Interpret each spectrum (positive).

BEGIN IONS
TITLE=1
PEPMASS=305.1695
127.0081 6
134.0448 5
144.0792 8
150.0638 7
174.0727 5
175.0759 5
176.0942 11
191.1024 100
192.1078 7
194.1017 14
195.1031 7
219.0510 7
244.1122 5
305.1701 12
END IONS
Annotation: Tentative composition C14H21N6O2+. Confidence 0.65. tR 1.0 min.
Fragment ions: m/z 305.1701 C14H21N6O2+ (precursor) | m/z 194.1017 C8H12N5O+ | m/z 191.1024 C8H11N6+ | m/z 144.0792 C10H10N+ | m/z 134.0448 C5H4N5+
Candidates for C14H20N6O2 [M+H]+, with the chance of each: Nc1nc(NC2CC2)c2ncn(C3CC(O)C(CO)C3)c2n1 (10%) | Nc1nc(NC2CC2)c2ncn(C3CC(CO)CC3O)c2n1 (4%) | other (86%)

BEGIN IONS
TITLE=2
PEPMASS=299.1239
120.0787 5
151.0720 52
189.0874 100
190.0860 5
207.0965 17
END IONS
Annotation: No confident formula. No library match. tR 2.2 min.

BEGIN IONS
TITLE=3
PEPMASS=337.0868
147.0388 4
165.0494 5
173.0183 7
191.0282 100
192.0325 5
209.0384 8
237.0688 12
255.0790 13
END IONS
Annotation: Losses from the precursor: C6H10O4 to 191.0282. Tentative formulas, best first: C11H17N2O10+, score 0.49. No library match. tR 0.7 min.

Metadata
Species: Homo sapiens
MS platform: maXis
Preparation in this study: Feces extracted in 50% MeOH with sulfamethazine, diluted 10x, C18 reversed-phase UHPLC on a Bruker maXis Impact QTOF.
Method: C18 RP-UHPLC, Bruker maXis Impact
Extract: 50% methanol
Material: feces
Clinical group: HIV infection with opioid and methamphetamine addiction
Treatment: no buffer
Project: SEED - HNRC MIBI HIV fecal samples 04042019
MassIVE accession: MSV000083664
